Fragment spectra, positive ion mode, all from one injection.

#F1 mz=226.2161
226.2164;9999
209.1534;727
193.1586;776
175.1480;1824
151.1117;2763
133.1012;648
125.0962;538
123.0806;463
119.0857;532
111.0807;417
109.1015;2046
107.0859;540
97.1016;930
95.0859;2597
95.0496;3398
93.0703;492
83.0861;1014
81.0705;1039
Ion formula probably C14H28NO+. This spectrum alone may not be enough to confirm it. Retention 251 s.
Fragment ions: 226.2164: precursor; 119.0857: C9H11+; 111.0807: C7H11O+; 109.1015: C8H13+; 107.0859: C8H11+; 97.1016: C7H13+; 95.0859: C7H11+; 95.0496: C6H7O+; 93.0703: C7H9+; 83.0861: C6H11+; 81.0705: C6H9+

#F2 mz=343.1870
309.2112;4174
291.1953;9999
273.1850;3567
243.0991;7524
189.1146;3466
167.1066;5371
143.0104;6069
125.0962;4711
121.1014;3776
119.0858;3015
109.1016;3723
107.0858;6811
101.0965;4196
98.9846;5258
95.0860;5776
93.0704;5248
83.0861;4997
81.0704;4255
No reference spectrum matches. No formula scored well. Fragments with one fitting formula: 121.1014 C9H13+, 119.0858 C9H11+, 109.1016 C8H13+, 107.0858 C8H11+, 101.0965 C6H13O+, 95.0860 C7H11+, 93.0704 C7H9+, 83.0861 C6H11+, 81.0704 C6H9+. Retention 248 s.

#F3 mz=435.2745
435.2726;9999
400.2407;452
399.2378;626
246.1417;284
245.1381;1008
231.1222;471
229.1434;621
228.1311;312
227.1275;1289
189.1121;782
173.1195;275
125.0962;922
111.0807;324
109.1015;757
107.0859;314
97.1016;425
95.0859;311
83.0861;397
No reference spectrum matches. Ranked ion formulas (unconfirmed): C25H39O6+, score 0.88. Under C25H39O6+: main product ions: 245.1381 C12H21O5+, 231.1222 C11H19O5+, 229.1434 C12H21O4+, 227.1275 C12H19O4+, 189.1121 C9H17O4+, 111.0807 C7H11O+, 109.1015 C8H13+, 107.0859 C8H11+, 97.1016 C7H13+, 95.0859 C7H11+, 83.0861 C6H11+. Retention 251 s.

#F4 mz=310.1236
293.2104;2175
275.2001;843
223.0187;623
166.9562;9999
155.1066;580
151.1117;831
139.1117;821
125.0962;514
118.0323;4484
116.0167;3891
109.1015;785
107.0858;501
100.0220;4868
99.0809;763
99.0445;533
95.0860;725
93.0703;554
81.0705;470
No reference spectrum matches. No formula scored well. Fragments with one fitting formula: 151.1117 C10H15O+, 139.1117 C9H15O+, 109.1015 C8H13+, 107.0858 C8H11+, 99.0809 C6H11O+, 99.0445 C5H7O2+, 95.0860 C7H11+, 93.0703 C7H9+. Retention 250 s.

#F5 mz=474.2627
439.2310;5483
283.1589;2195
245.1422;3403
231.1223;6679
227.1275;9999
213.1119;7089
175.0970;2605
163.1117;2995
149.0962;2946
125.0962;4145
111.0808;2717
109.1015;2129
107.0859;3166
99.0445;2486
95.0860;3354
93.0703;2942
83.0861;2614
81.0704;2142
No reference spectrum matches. Ranked ion formulas (unconfirmed): C22H40N3O6S+, score 0.13. Fragments with one fitting formula: 149.0962 C10H13O+, 111.0808 C7H11O+, 109.1015 C8H13+, 107.0859 C8H11+, 99.0445 C5H7O2+, 95.0860 C7H11+, 93.0703 C7H9+, 83.0861 C6H11+, 81.0704 C6H9+. Retention 251 s.

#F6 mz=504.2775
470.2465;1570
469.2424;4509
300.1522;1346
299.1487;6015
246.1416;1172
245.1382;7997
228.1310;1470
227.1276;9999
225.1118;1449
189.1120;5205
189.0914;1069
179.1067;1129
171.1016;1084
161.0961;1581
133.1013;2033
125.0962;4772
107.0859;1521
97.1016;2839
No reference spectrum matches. No formula scored well. Neutral losses: H2O + NH3 to 469.2424. Fragments with one fitting formula: 171.1016 C9H15O3+, 133.1013 C10H13+, 107.0859 C8H11+, 97.1016 C7H13+. Retention 252 s.

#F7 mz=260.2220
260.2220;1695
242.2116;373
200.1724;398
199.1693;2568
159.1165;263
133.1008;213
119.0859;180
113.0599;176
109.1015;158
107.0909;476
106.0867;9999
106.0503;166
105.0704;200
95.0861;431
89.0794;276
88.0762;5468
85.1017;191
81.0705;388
Likely N,N-bis(2-hydroxyethyl)decanamide, CCCCCCCCCC(=O)N(CCO)CCO (C14H29NO3, [M+H]+). Retention 250 s.
Fragment ions: 260.2220: precursor; 199.1693: C12H23O2+ loss of C2H7NO; 106.0867: C4H12NO2+; 95.0861: C7H11+; 88.0762: C4H10NO+
Ranked candidates for C14H29NO3 [M+H]+: N,N-bis(2-hydroxyethyl)decanamide, CCCCCCCCCC(=O)N(CCO)CCO (77%); none of these (23%)

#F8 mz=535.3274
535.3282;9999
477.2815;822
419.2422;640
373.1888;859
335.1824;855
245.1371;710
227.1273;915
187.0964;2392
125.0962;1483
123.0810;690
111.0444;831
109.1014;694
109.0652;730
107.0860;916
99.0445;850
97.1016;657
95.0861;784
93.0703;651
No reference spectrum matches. No formula scored well. Fragments with one fitting formula: 111.0444 C6H7O2+, 109.1014 C8H13+, 109.0652 C7H9O+, 107.0860 C8H11+, 99.0445 C5H7O2+, 97.1016 C7H13+, 95.0861 C7H11+, 93.0703 C7H9+. Retention 249 s.

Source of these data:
Organism or sample type: Homo sapiens
Instrument: Q Exactive
Preparation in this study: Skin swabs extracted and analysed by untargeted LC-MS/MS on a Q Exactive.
Sample metadata: material: skin swab
Dataset: MS Person Group 2
Tags: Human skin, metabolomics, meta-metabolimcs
